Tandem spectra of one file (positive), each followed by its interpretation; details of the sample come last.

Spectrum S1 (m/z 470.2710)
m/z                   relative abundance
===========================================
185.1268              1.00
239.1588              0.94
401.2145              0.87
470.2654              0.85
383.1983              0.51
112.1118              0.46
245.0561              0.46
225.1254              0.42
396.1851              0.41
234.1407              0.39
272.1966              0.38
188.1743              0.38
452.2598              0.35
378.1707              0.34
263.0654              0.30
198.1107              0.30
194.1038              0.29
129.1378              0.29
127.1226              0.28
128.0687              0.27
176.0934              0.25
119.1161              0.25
Neutral losses: H2O to 452.2598. Low-mass fragments fit 129.1378 C7H17N2+, 127.1226 C7H15N2+, 112.1118 C7H14N+. Observed at 12 s.

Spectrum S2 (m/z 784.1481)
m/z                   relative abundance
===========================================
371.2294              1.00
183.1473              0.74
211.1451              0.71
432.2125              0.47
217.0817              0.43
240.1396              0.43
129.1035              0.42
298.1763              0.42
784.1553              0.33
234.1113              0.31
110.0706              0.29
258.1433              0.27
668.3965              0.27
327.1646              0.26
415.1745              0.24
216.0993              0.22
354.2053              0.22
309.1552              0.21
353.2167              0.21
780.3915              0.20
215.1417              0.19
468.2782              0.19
Low-mass fragments fit 110.0706 C5H8N3+. Commonly read as 110.0706 (histidine immonium), though other structures fit. Observed at 200 s.

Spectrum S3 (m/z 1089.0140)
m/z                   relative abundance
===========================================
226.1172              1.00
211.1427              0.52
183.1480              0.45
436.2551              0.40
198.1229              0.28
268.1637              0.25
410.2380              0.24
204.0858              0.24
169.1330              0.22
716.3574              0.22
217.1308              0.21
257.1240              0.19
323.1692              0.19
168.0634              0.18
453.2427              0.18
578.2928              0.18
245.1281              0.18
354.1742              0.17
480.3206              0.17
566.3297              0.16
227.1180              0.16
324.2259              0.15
Unknown. Observed at 297 s.

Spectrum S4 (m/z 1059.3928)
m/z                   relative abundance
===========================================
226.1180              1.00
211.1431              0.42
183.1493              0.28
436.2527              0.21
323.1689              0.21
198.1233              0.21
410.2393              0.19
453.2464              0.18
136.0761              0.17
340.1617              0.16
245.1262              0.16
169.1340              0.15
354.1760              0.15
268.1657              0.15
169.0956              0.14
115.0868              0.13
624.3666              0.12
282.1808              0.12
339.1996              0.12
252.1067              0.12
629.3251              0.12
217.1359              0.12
Low-mass fragments fit 169.1340 C9H17N2O+, 136.0761 C8H10NO+, 115.0868 C5H11N2O+. Commonly read as 136.0761 (tyrosine immonium), though other structures fit. Observed at 298 s.

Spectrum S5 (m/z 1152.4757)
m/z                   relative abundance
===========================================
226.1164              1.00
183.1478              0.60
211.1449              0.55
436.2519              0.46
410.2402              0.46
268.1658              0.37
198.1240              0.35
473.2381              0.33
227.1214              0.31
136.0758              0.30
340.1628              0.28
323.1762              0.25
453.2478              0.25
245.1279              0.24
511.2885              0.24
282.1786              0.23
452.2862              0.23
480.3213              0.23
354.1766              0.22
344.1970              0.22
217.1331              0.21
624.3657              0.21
Low-mass fragments fit 136.0758 C8H10NO+. Commonly read as 136.0758 (tyrosine immonium), though other structures fit. Observed at 299 s.

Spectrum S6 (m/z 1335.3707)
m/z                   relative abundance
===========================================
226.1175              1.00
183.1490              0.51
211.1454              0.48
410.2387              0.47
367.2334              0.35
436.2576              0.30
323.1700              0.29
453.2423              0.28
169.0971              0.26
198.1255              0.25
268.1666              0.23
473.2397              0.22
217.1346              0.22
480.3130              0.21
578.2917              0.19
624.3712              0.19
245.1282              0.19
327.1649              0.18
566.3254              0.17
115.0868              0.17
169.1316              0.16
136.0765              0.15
Low-mass fragments fit 115.0868 C5H11N2O+. Observed at 299 s.

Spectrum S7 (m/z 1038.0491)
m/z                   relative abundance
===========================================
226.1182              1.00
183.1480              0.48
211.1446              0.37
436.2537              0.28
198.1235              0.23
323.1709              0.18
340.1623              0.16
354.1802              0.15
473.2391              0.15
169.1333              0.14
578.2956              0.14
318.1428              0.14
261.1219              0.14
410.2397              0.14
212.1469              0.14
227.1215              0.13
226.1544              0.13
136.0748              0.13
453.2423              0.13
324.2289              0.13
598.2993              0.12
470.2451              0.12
Not annotated. Observed at 300 s.

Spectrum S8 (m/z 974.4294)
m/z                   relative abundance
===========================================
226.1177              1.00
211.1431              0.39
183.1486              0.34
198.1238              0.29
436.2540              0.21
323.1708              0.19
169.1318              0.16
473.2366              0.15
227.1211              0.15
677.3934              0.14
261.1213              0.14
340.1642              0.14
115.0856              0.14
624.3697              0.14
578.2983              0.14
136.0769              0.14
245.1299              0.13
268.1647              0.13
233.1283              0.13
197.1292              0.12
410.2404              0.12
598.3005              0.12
Low-mass fragments fit 115.0856 C5H11N2O+. Observed at 300 s.

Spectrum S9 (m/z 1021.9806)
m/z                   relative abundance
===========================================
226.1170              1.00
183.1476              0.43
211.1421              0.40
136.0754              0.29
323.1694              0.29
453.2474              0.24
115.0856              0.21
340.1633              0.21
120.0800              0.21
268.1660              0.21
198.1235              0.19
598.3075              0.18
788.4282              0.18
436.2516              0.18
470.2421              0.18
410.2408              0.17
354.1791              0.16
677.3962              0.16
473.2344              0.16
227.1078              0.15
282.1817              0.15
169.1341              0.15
Low-mass fragments fit 169.1341 C9H17N2O+, 120.0800 C8H10N+, 115.0856 C5H11N2O+. Commonly read as 120.0800 (phenylalanine immonium), though other structures fit. Observed at 305 s.

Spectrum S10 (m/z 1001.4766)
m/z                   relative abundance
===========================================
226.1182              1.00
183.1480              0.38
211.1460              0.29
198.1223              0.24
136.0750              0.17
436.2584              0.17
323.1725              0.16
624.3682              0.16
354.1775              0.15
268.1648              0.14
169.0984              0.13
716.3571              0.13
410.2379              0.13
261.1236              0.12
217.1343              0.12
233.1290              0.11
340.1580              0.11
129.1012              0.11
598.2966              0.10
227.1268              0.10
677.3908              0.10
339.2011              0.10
No annotation. Observed at 306 s.

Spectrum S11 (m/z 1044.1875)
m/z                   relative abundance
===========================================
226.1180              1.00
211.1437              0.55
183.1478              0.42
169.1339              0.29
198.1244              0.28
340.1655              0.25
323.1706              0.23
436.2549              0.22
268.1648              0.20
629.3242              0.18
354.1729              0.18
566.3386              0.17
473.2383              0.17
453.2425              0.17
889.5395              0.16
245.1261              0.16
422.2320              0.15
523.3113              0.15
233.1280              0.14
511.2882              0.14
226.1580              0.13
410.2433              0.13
Low-mass fragments fit 169.1339 C9H17N2O+. Observed at 308 s.

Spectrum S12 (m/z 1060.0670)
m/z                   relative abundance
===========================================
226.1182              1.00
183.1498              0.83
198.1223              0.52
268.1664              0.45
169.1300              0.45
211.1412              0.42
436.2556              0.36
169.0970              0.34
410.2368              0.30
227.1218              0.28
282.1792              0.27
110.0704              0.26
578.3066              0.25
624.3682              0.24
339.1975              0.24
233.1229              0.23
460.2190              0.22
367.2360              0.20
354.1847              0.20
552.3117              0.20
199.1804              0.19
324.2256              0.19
Low-mass fragments fit 110.0704 C5H8N3+. Commonly read as 110.0704 (histidine immonium), though other structures fit. Observed at 315 s.

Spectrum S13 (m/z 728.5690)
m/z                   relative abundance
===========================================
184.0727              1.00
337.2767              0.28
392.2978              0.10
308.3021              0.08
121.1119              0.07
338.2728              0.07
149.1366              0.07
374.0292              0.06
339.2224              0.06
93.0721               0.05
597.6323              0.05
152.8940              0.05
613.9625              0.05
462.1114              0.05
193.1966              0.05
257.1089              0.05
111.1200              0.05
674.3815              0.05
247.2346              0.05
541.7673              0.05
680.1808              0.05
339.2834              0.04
Ion formula probably C40H79N3O6P+. Observed at 447 s.

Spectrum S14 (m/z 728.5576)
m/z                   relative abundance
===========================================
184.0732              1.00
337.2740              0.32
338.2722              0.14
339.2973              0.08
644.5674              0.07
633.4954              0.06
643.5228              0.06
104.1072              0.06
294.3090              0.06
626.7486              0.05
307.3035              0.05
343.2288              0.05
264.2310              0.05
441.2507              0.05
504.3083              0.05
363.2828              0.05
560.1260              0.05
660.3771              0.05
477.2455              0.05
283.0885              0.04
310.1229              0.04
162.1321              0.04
Main product ions: 504.3083 C25H47NO7P+, 337.2740 C21H37O3+, 264.2310 C17H30NO+, 184.0732 C5H15NO4P+, 104.1072 C5H14NO+. Ion formula probably C41H79NO7P+. Likely class: Glycerophospholipids. Observed at 448 s.

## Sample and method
Species: Homo sapiens
Mass spectrometer: maXis
Clinical group: healthy
Extract: methanol-water (4:1)
Method: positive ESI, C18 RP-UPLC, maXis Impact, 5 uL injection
Material: breast milk
Keywords: breast milk, GNPS, SEED CMI
